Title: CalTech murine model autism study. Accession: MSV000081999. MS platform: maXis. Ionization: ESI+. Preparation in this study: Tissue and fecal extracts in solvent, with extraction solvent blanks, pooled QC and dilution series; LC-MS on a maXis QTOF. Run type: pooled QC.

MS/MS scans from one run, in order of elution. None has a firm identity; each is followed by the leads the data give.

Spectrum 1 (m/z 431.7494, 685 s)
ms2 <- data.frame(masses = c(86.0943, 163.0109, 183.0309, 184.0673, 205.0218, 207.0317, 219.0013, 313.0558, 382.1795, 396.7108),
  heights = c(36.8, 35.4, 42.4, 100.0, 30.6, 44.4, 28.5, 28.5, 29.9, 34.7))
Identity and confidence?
Precursor loses H2O + NH3 to 396.7108. Formula: undetermined. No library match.

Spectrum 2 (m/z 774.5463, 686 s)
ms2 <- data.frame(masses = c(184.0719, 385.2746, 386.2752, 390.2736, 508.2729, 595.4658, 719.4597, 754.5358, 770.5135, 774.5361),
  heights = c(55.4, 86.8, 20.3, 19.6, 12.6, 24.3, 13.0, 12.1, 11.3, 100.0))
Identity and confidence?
Tentative composition C45H77NO7P+. Likely class: Glycerophospholipids. Estimated probability 0.83.
Peak formulas, by exact mass: 774.5361: C45H77NO7P+ (precursor); 390.2736: C20H41NO4P+; 385.2746: C25H37O3+; 184.0719: C5H15NO4P+

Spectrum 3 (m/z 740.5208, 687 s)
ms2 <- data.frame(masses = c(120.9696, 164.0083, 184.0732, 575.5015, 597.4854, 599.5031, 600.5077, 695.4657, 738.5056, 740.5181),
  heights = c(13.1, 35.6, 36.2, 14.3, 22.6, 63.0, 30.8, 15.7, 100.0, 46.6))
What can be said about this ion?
Tentative composition C41H75NO8P+. Likely class: Glycerophospholipids. Estimated probability 0.79.
Peak formulas, by exact mass: 740.5181: C41H75NO8P+ (precursor); 695.4657: C39H68O8P+; 599.5031: C39H67O4+; 575.5015: C37H67O4+; 184.0732: C5H15NO4P+; 120.9696: C2H2O4P+

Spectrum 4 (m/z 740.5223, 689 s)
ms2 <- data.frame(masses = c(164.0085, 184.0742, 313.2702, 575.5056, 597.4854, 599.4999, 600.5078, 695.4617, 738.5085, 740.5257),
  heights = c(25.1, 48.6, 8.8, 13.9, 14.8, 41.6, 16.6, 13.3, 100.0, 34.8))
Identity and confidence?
Tentative composition C41H75NO8P+. Likely class: Glycerophospholipids. Estimated probability 0.83.
Peak formulas, by exact mass: 740.5257: C41H75NO8P+ (precursor); 695.4617: C39H68O8P+; 600.5078: C35H71NO4P+; 599.4999: C39H67O4+

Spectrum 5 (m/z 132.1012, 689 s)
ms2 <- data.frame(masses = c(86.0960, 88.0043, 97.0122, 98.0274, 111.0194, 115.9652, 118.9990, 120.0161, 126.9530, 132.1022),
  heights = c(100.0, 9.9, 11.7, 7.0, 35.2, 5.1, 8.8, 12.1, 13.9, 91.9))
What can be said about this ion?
Tentatively Leucine, CC(C)CC(N)C(=O)O or a related isomer (C6H13NO2, [M+H]+). Likely class: Carboxylic acids and derivatives. This scan alone may not settle the call. Estimated probability 0.58.
Candidates for C6H13NO2 [M+H]+, with the chance of each: Leucine, CC(C)CC(N)C(=O)O (0.58); Isoleucine, CCC(C)C(N)C(=O)O (0.08); none of these (0.34)
Peak formulas, by exact mass: 132.1022: C6H14NO2+ (precursor); 86.0960: C5H12N+

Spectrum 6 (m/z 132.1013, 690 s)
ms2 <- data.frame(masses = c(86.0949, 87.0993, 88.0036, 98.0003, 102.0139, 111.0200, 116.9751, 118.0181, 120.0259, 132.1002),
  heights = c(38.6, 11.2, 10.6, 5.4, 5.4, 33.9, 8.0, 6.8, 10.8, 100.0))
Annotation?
Tentatively Leucine, CC(C)CC(N)C(=O)O or a related isomer (C6H13NO2, [M+H]+).

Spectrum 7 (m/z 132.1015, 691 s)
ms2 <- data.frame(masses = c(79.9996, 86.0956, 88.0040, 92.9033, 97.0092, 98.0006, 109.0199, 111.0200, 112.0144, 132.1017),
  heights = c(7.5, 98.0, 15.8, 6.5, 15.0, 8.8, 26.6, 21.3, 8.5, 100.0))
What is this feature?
Tentatively Leucine, CC(C)CC(N)C(=O)O or a related isomer (C6H13NO2, [M+H]+). Likely class: Carboxylic acids and derivatives. This scan alone may not settle the call. Estimated probability 0.57.
Candidates for C6H13NO2 [M+H]+, with the chance of each: Leucine, CC(C)CC(N)C(=O)O (0.57); Isoleucine, CCC(C)C(N)C(=O)O (0.08); none of these (0.35)
Peak formulas, by exact mass: 132.1017: C6H14NO2+ (precursor); 86.0956: C5H12N+

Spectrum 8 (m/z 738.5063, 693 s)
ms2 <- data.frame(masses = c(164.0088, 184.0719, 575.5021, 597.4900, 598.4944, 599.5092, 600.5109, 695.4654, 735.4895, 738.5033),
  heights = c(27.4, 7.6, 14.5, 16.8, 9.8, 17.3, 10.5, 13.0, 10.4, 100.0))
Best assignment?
Tentative composition C41H73NO8P+.

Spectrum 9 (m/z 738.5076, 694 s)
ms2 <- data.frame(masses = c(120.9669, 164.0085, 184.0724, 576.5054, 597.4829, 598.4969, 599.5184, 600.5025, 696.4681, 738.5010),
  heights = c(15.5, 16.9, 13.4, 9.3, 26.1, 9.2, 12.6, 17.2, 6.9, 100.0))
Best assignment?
Tentative composition C41H73NO8P+. Estimated probability 0.58.
Peak formulas, by exact mass: 738.5010: C41H73NO8P+ (precursor); 598.4969: C35H69NO4P+; 184.0724: C5H15NO4P+

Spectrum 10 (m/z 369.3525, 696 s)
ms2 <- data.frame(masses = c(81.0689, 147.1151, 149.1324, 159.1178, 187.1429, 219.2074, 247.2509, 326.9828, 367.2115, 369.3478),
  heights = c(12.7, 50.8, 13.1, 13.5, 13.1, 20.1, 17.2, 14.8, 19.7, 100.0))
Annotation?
Composition C27H45+; not identified further. This scan alone may not settle the call. Some main peaks are unassigned, so the spectrum may be mixed.

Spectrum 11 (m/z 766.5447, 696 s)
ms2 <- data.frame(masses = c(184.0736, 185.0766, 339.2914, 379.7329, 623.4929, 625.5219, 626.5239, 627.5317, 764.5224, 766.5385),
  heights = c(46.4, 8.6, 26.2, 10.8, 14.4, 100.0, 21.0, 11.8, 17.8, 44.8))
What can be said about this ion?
Tentative composition C43H77NO8P+. Likely class: Glycerophospholipids. This scan alone may not settle the call. Estimated probability 0.85.
Peak formulas, by exact mass: 766.5385: C43H77NO8P+ (precursor); 627.5317: C41H71O4+; 625.5219: C41H69O4+; 184.0736: C5H15NO4P+

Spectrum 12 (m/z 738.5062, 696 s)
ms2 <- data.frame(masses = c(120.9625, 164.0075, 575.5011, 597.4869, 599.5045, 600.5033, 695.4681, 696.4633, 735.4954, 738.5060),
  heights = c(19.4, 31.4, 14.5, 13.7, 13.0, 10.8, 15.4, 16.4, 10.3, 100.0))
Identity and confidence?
Tentative composition C41H73NO8P+. This scan alone may not settle the call.

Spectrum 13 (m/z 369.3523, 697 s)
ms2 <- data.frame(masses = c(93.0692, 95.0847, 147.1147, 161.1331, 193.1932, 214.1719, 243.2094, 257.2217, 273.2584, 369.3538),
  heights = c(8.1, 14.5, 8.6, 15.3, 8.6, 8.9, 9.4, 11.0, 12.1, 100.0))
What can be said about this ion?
Composition C27H45+; not identified further. This scan alone may not settle the call.

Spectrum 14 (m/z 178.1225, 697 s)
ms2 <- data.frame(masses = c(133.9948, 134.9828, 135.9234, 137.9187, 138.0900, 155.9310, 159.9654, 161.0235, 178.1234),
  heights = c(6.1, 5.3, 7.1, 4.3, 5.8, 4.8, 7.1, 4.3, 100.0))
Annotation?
Ion C11H16NO+, likely [M+H]+ of C11H15NO; structure open.

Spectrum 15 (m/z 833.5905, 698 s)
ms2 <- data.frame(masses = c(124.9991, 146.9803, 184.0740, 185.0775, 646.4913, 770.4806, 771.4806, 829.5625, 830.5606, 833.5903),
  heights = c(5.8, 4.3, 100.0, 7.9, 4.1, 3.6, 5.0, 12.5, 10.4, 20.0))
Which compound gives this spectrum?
A weak lead: PC 40:7, C48H82NO8P, [M+H]+. The selected precursor is its M+1 isotope peak. Estimated probability 0.57.
